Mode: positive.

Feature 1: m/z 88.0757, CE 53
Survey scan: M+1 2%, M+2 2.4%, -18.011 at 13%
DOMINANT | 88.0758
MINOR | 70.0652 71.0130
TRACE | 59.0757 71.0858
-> Likely formula C4H9NO ([M+H]+, ion C4H10NO+). Eluted at 1523 s.

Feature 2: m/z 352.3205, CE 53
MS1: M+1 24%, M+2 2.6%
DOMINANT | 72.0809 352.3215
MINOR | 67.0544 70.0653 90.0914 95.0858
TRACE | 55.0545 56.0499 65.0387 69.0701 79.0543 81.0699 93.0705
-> [M+H]+ of C22H41NO2; a weak lead is 2-(dimethylamino)ethyl (9Z,12Z)-octadeca-9,12-dienoate, CCCCCC=CCC=CCCCCCCCC(=O)OCCN(C)C or something close to it. Confidence 0.55. Eluted at 1523 s.
Peak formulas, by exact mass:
- 55.0545 C4H7+
- 56.0499 C3H6N+
- 65.0387 C5H5+
- 67.0544 C5H7+
- 69.0701 C5H9+
- 70.0653 C4H8N+
- 72.0809 C4H10N+
- 79.0543 C6H7+
- 81.0699 C6H9+
- 90.0914 C4H12NO+
- 93.0705 C7H9+
- 95.0858 C7H11+
- 352.3215 C22H42NO2+ precursor
Ranked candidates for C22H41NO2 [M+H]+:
- 2-(dimethylamino)ethyl (9Z,12Z)-octadeca-9,12-dienoate, CCCCCC=CCC=CCCCCCCCC(=O)OCCN(C)C: 0.55
- N-(1-hydroxybutan-2-yl)octadeca-9,12-dienamide, CCCCCC=CCC=CCCCCCCCC(=O)NC(CC)CO: 0.05
- other: 0.40

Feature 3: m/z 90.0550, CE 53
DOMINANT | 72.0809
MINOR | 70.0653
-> The ion is C3H8NO2+. Some main peaks are unassigned, so the spectrum may be mixed. The spectrum may be mixed. Eluted at 1525 s.

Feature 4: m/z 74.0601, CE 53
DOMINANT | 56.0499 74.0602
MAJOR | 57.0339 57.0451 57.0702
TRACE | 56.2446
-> Likely formula C3H7NO ([M+H]+, ion C3H8NO+). Confidence 0.91. The spectrum may be mixed. Eluted at 1526 s.
Peak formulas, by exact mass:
- 56.0499 C3H6N+ loss of H2O
- 57.0339 C3H5O+ loss of NH3
- 74.0602 C3H8NO+ precursor
Ranked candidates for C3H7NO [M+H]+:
- Aminoacetone, CC(=O)CN: 0.42
- Acetone oxime, CC(C)=NO: 0.06
- N-Methylacetamide, CNC(C)=O: 0.03
- 3-Aminopropanal, NCCC=O: 0.03
- other: 0.46

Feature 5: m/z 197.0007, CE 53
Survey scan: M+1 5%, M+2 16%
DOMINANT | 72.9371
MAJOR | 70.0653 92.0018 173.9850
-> Likely inorganic or metal-containing ion. A better scan would help confirm this. Confidence 0.78. Eluted at 1526 s.

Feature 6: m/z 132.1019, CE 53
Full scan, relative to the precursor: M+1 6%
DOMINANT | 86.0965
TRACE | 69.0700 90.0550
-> [M+H]+ of C6H13NO2; a weak lead is Leucine, CC(C)CC(N)C(=O)O or something close to it. Confidence 0.55. Eluted at 1529 s.
Peak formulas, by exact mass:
- 69.0700 C5H9+ loss of CH5NO2
- 86.0965 C5H12N+ loss of CH2O2
- 90.0550 C3H8NO2+ loss of C3H6
Ranked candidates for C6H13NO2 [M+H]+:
- Leucine, CC(C)CC(N)C(=O)O: 0.39
- Isoleucine, CCC(C)C(N)C(=O)O: 0.10
- other: 0.51

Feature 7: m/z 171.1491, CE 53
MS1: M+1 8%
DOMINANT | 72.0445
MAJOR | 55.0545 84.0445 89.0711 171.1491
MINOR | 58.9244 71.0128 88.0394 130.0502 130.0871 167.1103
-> [M+H]+ of C9H18N2O; best candidate, uncertain: 3-Cyclohexyl-1,1-dimethylurea, CN(C)C(=O)NC1CCCCC1. Confidence 0.59. Eluted at 1529 s.
Peak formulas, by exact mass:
- 55.0545 C4H7+ loss of C5H12N2O
- 72.0445 C3H6NO+ loss of C6H13N
- 84.0445 C4H6NO+ loss of C5H13N
- 89.0711 C3H9N2O+ loss of C6H10
- 171.1491 C9H19N2O+ precursor
Ranked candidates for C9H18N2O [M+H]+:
- 3-Cyclohexyl-1,1-dimethylurea, CN(C)C(=O)NC1CCCCC1: 0.59
- N,N,4,4,6-pentamethyl-5,6-dihydro-1,3-oxazin-2-amine, CC1CC(C)(C)N=C(N(C)C)O1: 0.10
- other: 0.31

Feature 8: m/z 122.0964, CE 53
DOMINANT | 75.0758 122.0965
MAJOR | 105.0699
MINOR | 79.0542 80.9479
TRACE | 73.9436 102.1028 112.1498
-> The ion is C8H12N+. The spectrum may be mixed. Eluted at 1529 s.

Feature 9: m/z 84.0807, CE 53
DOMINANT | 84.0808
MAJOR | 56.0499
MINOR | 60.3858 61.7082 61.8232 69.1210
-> The ion is C5H10N+. A better scan would help confirm this. The spectrum may be mixed. Eluted at 1529 s.

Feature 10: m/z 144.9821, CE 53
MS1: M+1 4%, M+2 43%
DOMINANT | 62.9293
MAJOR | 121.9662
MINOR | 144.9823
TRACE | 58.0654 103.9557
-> Likely inorganic or metal-containing ion. Confidence 0.80. Eluted at 1532 s.

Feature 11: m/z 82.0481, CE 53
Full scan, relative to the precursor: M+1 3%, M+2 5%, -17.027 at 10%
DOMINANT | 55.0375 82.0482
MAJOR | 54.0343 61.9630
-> The ion is C4H5N2+. What was isolated is the M+1 isotope of that ion. Eluted at 1532 s.

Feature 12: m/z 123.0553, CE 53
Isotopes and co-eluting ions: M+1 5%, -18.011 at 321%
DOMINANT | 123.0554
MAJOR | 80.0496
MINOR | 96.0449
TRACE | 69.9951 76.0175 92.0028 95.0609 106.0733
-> [M+H]+ of C6H6N2O; best candidate, uncertain: Nicotinamide, NC(=O)c1cccnc1. Confidence 0.61. Eluted at 1532 s.
Peak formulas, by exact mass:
- 80.0496 C5H6N+ loss of HNCO
- 95.0609 C5H7N2+ loss of CO
- 96.0449 C5H6NO+ loss of HCN
- 123.0554 C6H7N2O+ precursor
Ranked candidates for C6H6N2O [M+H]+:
- Nicotinamide, NC(=O)c1cccnc1: 0.61
- other: 0.39

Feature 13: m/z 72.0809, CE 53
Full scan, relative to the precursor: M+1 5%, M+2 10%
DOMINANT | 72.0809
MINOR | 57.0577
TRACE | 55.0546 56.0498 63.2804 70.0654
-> The ion is C4H10N+. Confidence 1.00. Eluted at 1532 s.
Peak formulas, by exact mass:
- 55.0546 C4H7+ loss of NH3
- 56.0498 C3H6N+ loss of CH4
- 72.0809 C4H10N+ precursor

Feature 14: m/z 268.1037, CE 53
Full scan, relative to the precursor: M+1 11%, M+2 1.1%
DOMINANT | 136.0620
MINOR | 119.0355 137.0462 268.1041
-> [M+H]+ of C10H13N5O4, probably Adenosine, Nc1ncnc2c1ncn2C1OC(CO)C(O)C1O. Class: Purine nucleosides. Confidence 0.84. Eluted at 1535 s.
Peak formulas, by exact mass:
- 119.0355 C5H3N4+ loss of C5H11NO4
- 136.0620 C5H6N5+ protonated adenine
- 137.0462 C5H5N4O+ loss of C5H9NO3
- 268.1041 C10H14N5O4+ precursor
Ranked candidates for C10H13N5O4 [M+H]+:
- Adenosine, Nc1ncnc2c1ncn2C1OC(CO)C(O)C1O: 0.84
- other: 0.16

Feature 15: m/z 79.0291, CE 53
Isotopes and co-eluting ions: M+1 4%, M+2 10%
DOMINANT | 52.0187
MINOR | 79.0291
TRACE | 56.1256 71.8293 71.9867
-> Likely formula C4H2N2 ([M+H]+, ion C4H3N2+). A better scan would help confirm this. Confidence 0.78. Eluted at 1536 s.
Peak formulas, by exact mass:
- 52.0187 C3H2N+ loss of HCN
- 79.0291 C4H3N2+ precursor

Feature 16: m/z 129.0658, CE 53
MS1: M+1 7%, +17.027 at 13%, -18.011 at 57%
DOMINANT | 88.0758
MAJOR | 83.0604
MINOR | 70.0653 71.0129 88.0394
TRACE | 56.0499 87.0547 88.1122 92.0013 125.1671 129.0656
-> Likely formula C5H8N2O2 ([M+H]+, ion C5H9N2O2+). Confidence 0.72. Eluted at 1536 s.
Peak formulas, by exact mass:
- 56.0499 C3H6N+ loss of C2H3NO2
- 70.0653 C4H8N+ loss of CHNO2
- 71.0129 C3H3O2+ loss of C2H6N2
- 83.0604 C4H7N2+ loss of CH2O2
- 87.0547 C3H7N2O+ loss of C2H2O
- 88.0394 C3H6NO2+ loss of C2H3N
- 129.0656 C5H9N2O2+ precursor
Ranked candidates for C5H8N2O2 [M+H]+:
- 2-methyl-4,5-dihydro-1H-imidazole-5-carboxylic acid, CC1=NCC(C(=O)O)N1: 0.10
- 1,2,5,6-tetrahydropyrimidine-6-carboxylic acid, O=C(O)C1CC=NCN1: 0.05
- other: 0.85

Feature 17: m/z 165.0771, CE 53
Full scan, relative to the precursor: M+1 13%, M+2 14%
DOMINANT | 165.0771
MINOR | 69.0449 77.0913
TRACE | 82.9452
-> The ion is C7H9N4O+. A better scan would help confirm this. Eluted at 1536 s.

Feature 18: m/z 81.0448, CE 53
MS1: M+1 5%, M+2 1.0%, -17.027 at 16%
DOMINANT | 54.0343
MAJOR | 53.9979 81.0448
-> Likely formula C4H4N2 ([M+H]+, ion C4H5N2+). Confidence 0.88. Eluted at 1538 s.
Peak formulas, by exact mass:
- 54.0343 C3H4N+ loss of HCN
- 81.0448 C4H5N2+ precursor
Ranked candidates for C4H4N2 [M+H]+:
- Pyrimidine, c1cncnc1: 0.29
- Pyridazine, c1ccnnc1: 0.07
- Pyrazine, c1cnccn1: 0.07
- other: 0.57

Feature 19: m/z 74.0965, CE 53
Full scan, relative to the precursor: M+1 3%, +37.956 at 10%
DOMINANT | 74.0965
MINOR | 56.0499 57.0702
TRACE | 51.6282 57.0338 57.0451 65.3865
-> The ion is C4H12N+. Eluted at 1539 s.

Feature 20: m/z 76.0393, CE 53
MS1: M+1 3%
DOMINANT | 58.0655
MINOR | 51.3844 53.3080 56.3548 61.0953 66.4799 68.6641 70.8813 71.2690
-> Ion formula probably C2H6NO2+. A better scan would help confirm this. Some main peaks are unassigned, so the spectrum may be mixed. Eluted at 1539 s.

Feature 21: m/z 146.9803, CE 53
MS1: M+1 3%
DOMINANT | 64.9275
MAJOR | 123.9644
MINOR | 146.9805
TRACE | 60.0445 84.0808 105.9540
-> Likely inorganic or metal-containing ion. Confidence 0.80. Eluted at 1539 s.

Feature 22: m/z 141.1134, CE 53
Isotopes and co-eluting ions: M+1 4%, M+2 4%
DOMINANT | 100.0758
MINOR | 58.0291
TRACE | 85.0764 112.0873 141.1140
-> The ion is C6H13N4+. Eluted at 1539 s.

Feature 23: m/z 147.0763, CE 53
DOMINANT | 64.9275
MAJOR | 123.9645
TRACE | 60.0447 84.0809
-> The ion is C5H11N2O3+. Some main peaks are unassigned, so the spectrum may be mixed. The spectrum may be mixed. Eluted at 1539 s.

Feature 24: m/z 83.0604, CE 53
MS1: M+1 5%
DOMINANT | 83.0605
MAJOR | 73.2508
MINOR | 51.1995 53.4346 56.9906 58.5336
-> The ion is C4H7N2+. A better scan would help confirm this. Some main peaks are unassigned, so the spectrum may be mixed. Eluted at 1542 s.

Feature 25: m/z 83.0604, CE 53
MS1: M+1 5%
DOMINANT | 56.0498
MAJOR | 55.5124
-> Likely formula C4H6N2 ([M+H]+, ion C4H7N2+). A better scan would help confirm this. Confidence 0.89. Eluted at 1542 s.
Peak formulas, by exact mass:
- 56.0498 C3H6N+ loss of HCN
Ranked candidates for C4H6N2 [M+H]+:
- Fomepizole, Cc1cn[nH]c1: 0.34
- 4-methylimidazole, Cc1cnc[nH]1: 0.06
- 1-Methylimidazole, Cn1ccnc1: 0.03
- other: 0.57

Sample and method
Source: Mus musculus
MS platform: Thermo Q Exactive Orbitrap
Study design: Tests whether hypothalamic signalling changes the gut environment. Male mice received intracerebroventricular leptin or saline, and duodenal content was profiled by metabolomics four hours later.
Time: 4 h after injection
Material: duodenum intestinal content
Treatment: intracerebroventricular leptin
Dose: 3 µg per mouse
This injection: treatment group: Leptin
Data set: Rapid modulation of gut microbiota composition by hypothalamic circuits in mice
